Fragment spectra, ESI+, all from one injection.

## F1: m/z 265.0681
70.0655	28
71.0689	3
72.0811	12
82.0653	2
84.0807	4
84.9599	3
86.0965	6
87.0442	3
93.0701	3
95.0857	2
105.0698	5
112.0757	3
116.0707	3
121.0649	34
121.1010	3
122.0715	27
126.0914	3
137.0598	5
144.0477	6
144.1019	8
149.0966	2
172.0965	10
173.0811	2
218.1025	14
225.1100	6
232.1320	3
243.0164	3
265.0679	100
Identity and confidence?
By mass alone: 116.0707 C5H10NO2+, 105.0698 C8H9+, 95.0857 C7H11+, 93.0701 C7H9+, 87.0442 C4H7O2+, 86.0965 C5H12N+, 84.0807 C5H10N+, 82.0653 C5H8N+, 72.0811 C4H10N+, 70.0655 C4H8N+. tR 1.4 min.

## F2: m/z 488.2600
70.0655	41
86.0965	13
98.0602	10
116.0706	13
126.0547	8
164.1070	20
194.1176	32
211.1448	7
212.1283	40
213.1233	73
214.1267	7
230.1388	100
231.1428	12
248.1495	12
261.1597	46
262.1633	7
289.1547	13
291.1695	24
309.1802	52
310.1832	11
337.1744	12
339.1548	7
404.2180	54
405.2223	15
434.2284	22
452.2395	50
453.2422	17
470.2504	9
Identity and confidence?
C22H38N3O9+; most likely C22H37N3O9 as [M+H]+. No structure assigned. Confidence 0.83. tR 1.4 min.
Ranked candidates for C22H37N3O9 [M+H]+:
  CC(C)CC(NCC(=O)C(O)C(O)C(O)CO)C(=O)N1CCCC1C(=O)N1CCCC1C(=O)O (in silico) 0.09
  CCC(C)C(NCC(=O)C(O)C(O)C(O)CO)C(=O)N1CCCC1C(=O)N1CCCC1C(=O)O (in silico) 0.05
  not listed 0.86
Peak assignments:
  m/z 70.0655 C4H8N+
  m/z 86.0965 C5H12N+
  m/z 98.0602 C5H8NO+
  m/z 116.0706 C5H10NO2+
  m/z 126.0547 C6H8NO2+
  m/z 164.1070 C10H14NO+
  m/z 194.1176 C11H16NO2+
  m/z 211.1448 C11H19N2O2+
  m/z 212.1283 C11H18NO3+
  m/z 213.1233 C10H17N2O3+
  m/z 230.1388 C11H20NO4+
  m/z 248.1495 C11H22NO5+
  m/z 261.1597 C15H21N2O2+
  m/z 291.1695 C16H23N2O3+ loss of C6H15NO6
  m/z 309.1802 C16H25N2O4+ loss of C6H13NO5
  m/z 337.1744 C17H25N2O5+ loss of C5H13NO4
  m/z 339.1548 C16H23N2O6+ loss of C6H15NO3
  m/z 404.2180 C21H30N3O5+ loss of CH8O4
  m/z 434.2284 C22H32N3O6+ loss of 3 H2O
  m/z 452.2395 C22H34N3O7+ loss of 2 H2O
  m/z 470.2504 C22H36N3O8+ loss of H2O

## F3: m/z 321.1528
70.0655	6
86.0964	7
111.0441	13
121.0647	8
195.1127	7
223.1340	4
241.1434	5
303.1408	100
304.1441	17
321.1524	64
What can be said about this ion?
By mass alone: 86.0964 C5H12N+, 70.0655 C4H8N+. tR 1.4 min.

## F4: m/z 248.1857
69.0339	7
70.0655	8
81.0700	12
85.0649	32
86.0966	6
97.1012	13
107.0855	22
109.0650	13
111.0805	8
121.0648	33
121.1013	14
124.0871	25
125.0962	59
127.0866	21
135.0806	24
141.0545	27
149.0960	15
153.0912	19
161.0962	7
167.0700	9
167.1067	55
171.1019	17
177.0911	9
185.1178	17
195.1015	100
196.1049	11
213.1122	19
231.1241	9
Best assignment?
C12H26NO4+; most likely C12H22O4 as [M+NH4]+. No structure assigned. Confidence 0.91. tR 1.4 min.
Peak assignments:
  m/z 69.0339 C4H5O+ loss of C8H21NO3
  m/z 81.0700 C6H9+ loss of C6H17NO4
  m/z 85.0649 C5H9O+ loss of C7H17NO3
  m/z 97.1012 C7H13+ loss of C5H13NO4
  m/z 107.0855 C8H11+ loss of C4H15NO4
  m/z 109.0650 C7H9O+ loss of C5H17NO3
  m/z 111.0805 C7H11O+ loss of C5H15NO3
  m/z 121.0648 C8H9O+ loss of C4H17NO3
  m/z 121.1013 C9H13+ loss of C3H13NO4
  m/z 125.0962 C8H13O+ loss of C4H13NO3
  m/z 135.0806 C9H11O+ loss of C3H15NO3
  m/z 149.0960 C10H13O+ loss of C2H13NO3
  m/z 153.0912 C9H13O2+ loss of C3H13NO2
  m/z 167.1067 C10H15O2+ loss of C2H11NO2
  m/z 171.1019 C9H15O3+ loss of C3H11NO
  m/z 185.1178 C10H17O3+ loss of C2H9NO

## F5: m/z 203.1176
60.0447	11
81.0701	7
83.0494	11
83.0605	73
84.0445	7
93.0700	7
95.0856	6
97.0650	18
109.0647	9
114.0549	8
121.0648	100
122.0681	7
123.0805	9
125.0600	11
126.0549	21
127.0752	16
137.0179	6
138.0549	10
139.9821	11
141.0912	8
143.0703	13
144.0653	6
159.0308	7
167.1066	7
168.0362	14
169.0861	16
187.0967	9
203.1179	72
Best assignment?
Ion formula probably C12H15N2O+. Confidence 0.69. tR 1.4 min.
Peak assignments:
  m/z 60.0447 C2H6NO+ loss of C10H9N
  m/z 81.0701 C6H9+ loss of C6H6N2O
  m/z 83.0494 C5H7O+ loss of C7H8N2
  m/z 83.0605 C4H7N2+ loss of C8H8O
  m/z 84.0445 C4H6NO+ loss of C8H9N
  m/z 93.0700 C7H9+ loss of C5H6N2O
  m/z 95.0856 C7H11+ loss of C5H4N2O
  m/z 97.0650 C6H9O+ loss of C6H6N2
  m/z 109.0647 C7H9O+ loss of C5H6N2
  m/z 121.0648 C8H9O+ loss of C4H6N2
  m/z 123.0805 C8H11O+ loss of C4H4N2
  m/z 203.1179 precursor

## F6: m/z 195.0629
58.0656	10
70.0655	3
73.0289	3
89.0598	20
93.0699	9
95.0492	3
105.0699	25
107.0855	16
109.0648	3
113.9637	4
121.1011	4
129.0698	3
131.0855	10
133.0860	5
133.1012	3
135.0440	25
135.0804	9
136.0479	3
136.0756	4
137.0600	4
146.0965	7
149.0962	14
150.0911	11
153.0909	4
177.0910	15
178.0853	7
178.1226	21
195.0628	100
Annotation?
By mass alone: 93.0699 C7H9+, 89.0598 C4H9O2+, 73.0289 C3H5O2+, 58.0656 C3H8N+. tR 1.4 min.

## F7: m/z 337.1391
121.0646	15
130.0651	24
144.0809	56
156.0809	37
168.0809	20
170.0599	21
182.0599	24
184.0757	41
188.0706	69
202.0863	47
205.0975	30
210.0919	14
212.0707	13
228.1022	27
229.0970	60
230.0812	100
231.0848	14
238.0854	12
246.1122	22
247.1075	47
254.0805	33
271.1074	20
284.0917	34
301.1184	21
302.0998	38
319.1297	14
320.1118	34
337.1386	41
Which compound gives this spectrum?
Mass differences fit NH3 to 320.1118, H2O to 319.1297, 2 H2O to 301.1184, C5H8O4 to 205.0975. Candidate ion formulas, none certain: C16H21N2O6+ (score 0.90, explains 95%). Top candidate: [M+H]+ of C16H20N2O6. Assuming C16H21N2O6+: main product ions: 320.1118 C16H18NO6+, 319.1297 C16H19N2O5+, 301.1184 C16H17N2O4+, 284.0917 C16H14NO4+, 271.1074 C15H15N2O3+, 254.0805 C15H12NO3+, 247.1075 C13H15N2O3+, 246.1122 C14H16NO3+, 238.0854 C15H12NO2+, 230.0812 C13H12NO3+, 229.0970 C13H13N2O2+, 228.1022 C14H14NO2+, 212.0707 C13H10NO2+, 210.0919 C14H12NO+, 205.0975 C11H13N2O2+, 202.0863 C12H12NO2+, 188.0706 C11H10NO2+, 184.0757 C12H10NO+, 182.0599 C12H8NO+, 170.0599 C11H8NO+, 168.0809 C12H10N+, 156.0809 C11H10N+, 144.0809 C10H10N+, 130.0651 C9H8N+, 121.0646 C8H9O+. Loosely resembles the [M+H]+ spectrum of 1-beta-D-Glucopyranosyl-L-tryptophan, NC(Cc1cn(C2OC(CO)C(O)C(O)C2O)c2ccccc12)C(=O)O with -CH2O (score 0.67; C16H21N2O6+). tR 1.4 min.

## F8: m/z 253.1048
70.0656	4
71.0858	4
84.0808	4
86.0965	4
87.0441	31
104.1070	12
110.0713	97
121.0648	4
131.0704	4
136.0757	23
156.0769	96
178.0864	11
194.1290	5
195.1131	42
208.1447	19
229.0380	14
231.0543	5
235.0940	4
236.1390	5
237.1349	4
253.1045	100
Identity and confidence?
The ion is C11H18NaO5+. This scan alone may not settle the call. tR 1.4 min.

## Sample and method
Sample origin: Homo sapiens
MS platform: Q Exactive
Extract: ethanol-water (9:1)
Time: day 14
Method: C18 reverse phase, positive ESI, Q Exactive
Material: feces
